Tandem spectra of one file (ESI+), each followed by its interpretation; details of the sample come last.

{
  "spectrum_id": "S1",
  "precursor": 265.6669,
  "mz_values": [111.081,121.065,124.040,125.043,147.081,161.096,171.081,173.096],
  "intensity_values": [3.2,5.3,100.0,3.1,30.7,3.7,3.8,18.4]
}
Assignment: Unassigned.

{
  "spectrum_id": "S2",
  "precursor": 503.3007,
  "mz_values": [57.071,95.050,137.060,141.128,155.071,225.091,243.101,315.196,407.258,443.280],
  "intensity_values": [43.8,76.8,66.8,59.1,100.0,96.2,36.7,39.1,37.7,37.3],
  "ann": ["C4H9+","C6H7O+","C8H9O2+","C9H17O+","C8H11O3+","C15H13O2+","","C20H27O3+","C27H35O3+ (loss of C2H8O4)","C27H39O5+ (loss of C2H4O2)"]
}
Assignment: Ion formula probably C29H43O7+.

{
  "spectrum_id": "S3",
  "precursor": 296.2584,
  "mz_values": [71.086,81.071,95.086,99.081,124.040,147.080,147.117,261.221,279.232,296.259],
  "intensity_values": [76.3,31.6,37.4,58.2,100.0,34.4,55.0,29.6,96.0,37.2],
  "ann": ["C5H11+","C6H9+","C7H11+","C6H11O+","","C10H11O+","C11H15+","C18H29O+ (loss of H2O + NH3)","C18H31O2+ (loss of NH3)","C18H34NO2+ precursor"]
}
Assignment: Composition C18H34NO2+; not identified further.

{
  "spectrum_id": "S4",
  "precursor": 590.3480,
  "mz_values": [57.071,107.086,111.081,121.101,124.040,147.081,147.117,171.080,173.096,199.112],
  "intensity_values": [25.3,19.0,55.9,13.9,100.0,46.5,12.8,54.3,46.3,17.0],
  "ann": ["C4H9+","C8H11+","C7H11O+","C9H13+","C6H6NO2+","C10H11O+","C11H15+","C12H11O+","C12H13O+","C14H15O+"]
}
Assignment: [M+H]+ of C36H47NO6; a weak lead is CC(=O)OC1CC2=CC(=O)C=CC2(C)C2CCC3(C)C(C(C)C(CC4(C)OC4(C)C)OC(=O)c4cccnc4)CCC3C12 or something close to it. Likely class: Steroids and steroid derivatives.
Structure candidates for C36H47NO6 [M+H]+, most likely first: CC(=O)OC1CC2=CC(=O)C=CC2(C)C2CCC3(C)C(C(C)C(CC4(C)OC4(C)C)OC(=O)c4cccnc4)CCC3C12 0.21 | CC(=O)OC1CC2=CC(=O)C=CC2(C)C2CCC3(C)C(C(C)C4CC5(C)OC(c6cccnc6)(O4)OC5(C)C)CCC3C12 0.08 | none of these 0.71

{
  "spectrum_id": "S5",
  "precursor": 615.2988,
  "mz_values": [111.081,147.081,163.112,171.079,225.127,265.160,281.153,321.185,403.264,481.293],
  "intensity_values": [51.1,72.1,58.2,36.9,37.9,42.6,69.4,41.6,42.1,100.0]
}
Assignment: Fragments with one fitting formula: 111.081 C7H11O+.

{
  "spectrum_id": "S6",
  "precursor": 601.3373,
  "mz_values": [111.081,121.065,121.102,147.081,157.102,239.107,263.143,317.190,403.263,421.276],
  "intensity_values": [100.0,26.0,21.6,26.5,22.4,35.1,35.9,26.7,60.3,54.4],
  "ann": ["C7H11O+","C8H9O+","C9H13+","C10H11O+","C12H13+","C16H15O2+","C19H19O+","C23H25O+","C28H35O2+",""]
}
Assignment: C34H49O9+; most likely C34H48O9 as [M+H]+. No structure assigned.

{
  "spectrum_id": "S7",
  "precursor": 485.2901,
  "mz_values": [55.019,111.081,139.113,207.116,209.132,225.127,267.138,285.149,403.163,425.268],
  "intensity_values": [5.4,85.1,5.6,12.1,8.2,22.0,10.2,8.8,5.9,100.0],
  "ann": ["C3H3O+","C7H11O+","C9H15O+","C16H15+","","C16H17O+","C18H19O2+","C18H21O3+","",""]
}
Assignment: Ion formula probably C29H41O6+.

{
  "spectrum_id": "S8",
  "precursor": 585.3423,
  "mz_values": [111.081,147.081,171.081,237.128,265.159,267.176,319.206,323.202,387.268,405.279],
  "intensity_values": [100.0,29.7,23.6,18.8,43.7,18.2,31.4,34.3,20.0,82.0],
  "ann": ["C7H11O+","C10H11O+","C12H11O+","C17H17O+","C19H21O+","C19H23O+","C23H27O+","","","C28H37O2+"]
}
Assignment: Ion formula probably C34H49O8+.

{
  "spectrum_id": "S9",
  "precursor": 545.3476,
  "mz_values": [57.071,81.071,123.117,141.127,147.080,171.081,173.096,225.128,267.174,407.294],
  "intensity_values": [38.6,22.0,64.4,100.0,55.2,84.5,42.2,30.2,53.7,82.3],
  "ann": ["C4H9+","C6H9+","C9H15+","C9H17O+","C10H11O+","C12H11O+","C12H13O+","C16H17O+","C19H23O+","C28H39O2+"]
}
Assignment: C32H49O7+; most likely C32H48O7 as [M+H]+. No structure assigned.

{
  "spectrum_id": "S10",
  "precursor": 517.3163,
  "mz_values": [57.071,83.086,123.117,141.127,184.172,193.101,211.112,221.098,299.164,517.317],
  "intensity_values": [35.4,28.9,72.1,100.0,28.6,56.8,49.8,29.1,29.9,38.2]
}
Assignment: Fragments with one fitting formula: 141.127 C9H17O+, 123.117 C9H15+, 83.086 C6H11+.

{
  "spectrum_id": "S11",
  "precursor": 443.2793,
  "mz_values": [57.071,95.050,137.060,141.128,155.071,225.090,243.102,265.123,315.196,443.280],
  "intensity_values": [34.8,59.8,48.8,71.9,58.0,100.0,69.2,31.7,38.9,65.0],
  "ann": ["C4H9+","C6H7O+","C8H9O2+","C9H17O+","C8H11O3+","","C15H15O3+","","C20H27O3+","C27H39O5+ precursor"]
}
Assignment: Composition C27H39O5+; not identified further.

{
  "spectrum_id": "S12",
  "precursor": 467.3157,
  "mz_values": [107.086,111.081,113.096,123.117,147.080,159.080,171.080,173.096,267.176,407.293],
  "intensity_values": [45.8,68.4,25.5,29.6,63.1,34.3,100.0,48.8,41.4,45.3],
  "ann": ["C8H11+","C7H11O+","C7H13O+","C9H15+","C10H11O+","C11H11O+","C12H11O+","C12H13O+","C19H23O+",""]
}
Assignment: Ion formula probably C30H43O4+.
Structure candidates, most likely first: CC(=O)OC(CC1(C)OC1(C)C)C(C)C1CCC2C3C=CC4=CC(=O)C=CC4(C)C3CCC12C as [M+H]+ 0.09 | CC(=O)OC(CC1(C)OC1(C)C)C(C)C1CCC2C3C(O)CC4=CC(=O)C=CC4(C)C3CCC12C as [M+H-H2O]+ 0.07 | CC(C1CC2(C)OC(C)(O1)OC2(C)C)C1CCC2C3C=CC4=CC(=O)C=CC4(C)C3CCC12C as [M+H]+ 0.05 | none of these 0.79

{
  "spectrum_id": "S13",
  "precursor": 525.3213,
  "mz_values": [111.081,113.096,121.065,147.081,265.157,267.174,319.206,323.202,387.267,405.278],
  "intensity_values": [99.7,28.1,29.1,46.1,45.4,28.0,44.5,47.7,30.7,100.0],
  "ann": ["C7H11O+","C7H13O+","C8H9O+","C10H11O+","","C19H23O+","C23H27O+","C22H27O2+","",""]
}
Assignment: Ion formula probably C32H45O6+.

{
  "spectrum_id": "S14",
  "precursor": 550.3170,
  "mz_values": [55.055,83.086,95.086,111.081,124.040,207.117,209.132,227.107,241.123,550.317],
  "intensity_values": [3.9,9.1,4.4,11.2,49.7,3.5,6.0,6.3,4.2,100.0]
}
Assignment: Tentative formulas, best first: C33H44NO6+ 0.61. If C33H44NO6+: fragments: 241.123 C16H17O2+, 227.107 C15H15O2+, 209.132 C16H17+, 207.117 C16H15+, 124.040 C6H6NO2+, 111.081 C7H11O+, 95.086 C7H11+, 83.086 C6H11+, 55.055 C4H7+.

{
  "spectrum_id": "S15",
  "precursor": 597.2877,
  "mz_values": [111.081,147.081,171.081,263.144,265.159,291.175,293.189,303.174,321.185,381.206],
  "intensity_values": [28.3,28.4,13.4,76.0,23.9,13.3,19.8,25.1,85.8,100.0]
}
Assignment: Fragments with one fitting formula: 111.081 C7H11O+.
